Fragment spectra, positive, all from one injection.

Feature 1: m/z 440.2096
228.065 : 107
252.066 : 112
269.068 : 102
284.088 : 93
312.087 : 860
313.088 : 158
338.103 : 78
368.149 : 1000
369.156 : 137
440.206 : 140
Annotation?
Ion formula probably C25H30NO6+. A better scan would help confirm this. Elutes at 2.9 min.
Peak assignments: 440.206 = precursor | 368.149 = C21H22NO5+ (C4H8O lost) | 338.103 = C19H16NO5+ (C6H14O lost) | 312.087 = C17H14NO5+ (C8H16O lost) | 252.066 = C15H10NO3+ (C10H20O3 lost) | 228.065 = C13H10NO3+

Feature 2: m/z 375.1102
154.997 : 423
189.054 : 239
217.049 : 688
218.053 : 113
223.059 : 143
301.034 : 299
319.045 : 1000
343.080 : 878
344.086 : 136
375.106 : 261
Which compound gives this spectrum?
Likely metal adduct ion. Elutes at 2.9 min.

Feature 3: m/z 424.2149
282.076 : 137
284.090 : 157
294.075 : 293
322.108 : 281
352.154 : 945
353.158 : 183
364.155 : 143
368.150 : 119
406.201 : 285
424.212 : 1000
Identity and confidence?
Ion formula probably C25H30NO5+. Elutes at 3.4 min.
Peak assignments: 424.212 = precursor | 406.201 = C25H28NO4+ (H2O lost) | 368.150 = C21H22NO5+ (C4H8 lost) | 364.155 = C22H22NO4+ (C3H8O lost) | 352.154 = C21H22NO4+ (C4H8O lost) | 322.108 = C19H16NO4+ (C6H14O lost) | 294.075 = C17H12NO4+ (C8H18O lost) | 284.090 = C16H14NO4+ (C9H16O lost) | 282.076 = C16H12NO4+ (C9H18O lost)

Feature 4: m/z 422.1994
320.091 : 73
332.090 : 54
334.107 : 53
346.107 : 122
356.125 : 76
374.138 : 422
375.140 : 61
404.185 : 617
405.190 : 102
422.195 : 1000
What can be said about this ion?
C25H28NO5+; most likely C25H27NO5 as [M+H]+. No structure assigned. Elutes at 3.5 min.
Peak assignments: 422.195 = precursor | 404.185 = C25H26NO4+ (H2O lost) | 374.138 = C23H20NO4+ (C2H8O lost) | 356.125 = C23H18NO3+ (C2H10O2 lost) | 334.107 = C20H16NO4+ (C5H12O lost) | 320.091 = C19H14NO4+ (C6H14O lost)

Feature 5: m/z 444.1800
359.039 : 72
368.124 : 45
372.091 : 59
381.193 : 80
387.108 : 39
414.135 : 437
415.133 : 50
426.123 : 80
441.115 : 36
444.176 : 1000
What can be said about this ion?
C25H27NNaO5+; most likely C25H27NO5 as [M+Na]+. No structure assigned. This ion alone may not settle the call. Elutes at 3.5 min.
Peak assignments: 444.176 = precursor | 414.135 = C23H21NNaO5+ (C2H6 lost) | 368.124 = C22H19NNaO3+ (C3H8O2 lost)

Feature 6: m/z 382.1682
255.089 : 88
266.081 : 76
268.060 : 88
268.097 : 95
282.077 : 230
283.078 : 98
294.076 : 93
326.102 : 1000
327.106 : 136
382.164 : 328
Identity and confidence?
Likely metal adduct ion. Elutes at 3.7 min.

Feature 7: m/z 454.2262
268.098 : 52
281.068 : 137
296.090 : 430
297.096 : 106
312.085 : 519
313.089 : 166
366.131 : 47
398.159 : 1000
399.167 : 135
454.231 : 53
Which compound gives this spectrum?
Ion formula probably C26H32NO6+. Elutes at 4.2 min.
Peak assignments: 398.159 = C22H24NO6+ (C4H8 lost) | 366.131 = C21H20NO5+ (C5H12O lost) | 312.085 = C17H14NO5+ (C9H18O lost) | 296.090 = C17H14NO4+ (C9H18O2 lost) | 268.098 = C16H14NO3+ (C10H18O3 lost)

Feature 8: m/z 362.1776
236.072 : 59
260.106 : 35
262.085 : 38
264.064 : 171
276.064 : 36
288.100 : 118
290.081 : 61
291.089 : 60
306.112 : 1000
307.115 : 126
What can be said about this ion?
C23H24NO3+; most likely C23H23NO3 as [M+H]+. No structure assigned. Elutes at 4.4 min.
Peak assignments: 306.112 = C19H16NO3+ (C4H8 lost) | 290.081 = C18H12NO3+ (C5H12 lost) | 288.100 = C19H14NO2+ (C4H10O lost) | 264.064 = C16H10NO3+ (C7H14 lost) | 236.072 = C15H10NO2+ (C8H14O lost)

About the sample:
Instrument: Maxis II HD Bruker q-TOF
Material: methyl 2-(4,5-dihydroxy-6-methoxy-3,6-dimethyl-2-oxocyclohex-3-en-1-yl)oxy-4-hydroxy-3,6-dimethylbenzoate
Run type: standard
Title: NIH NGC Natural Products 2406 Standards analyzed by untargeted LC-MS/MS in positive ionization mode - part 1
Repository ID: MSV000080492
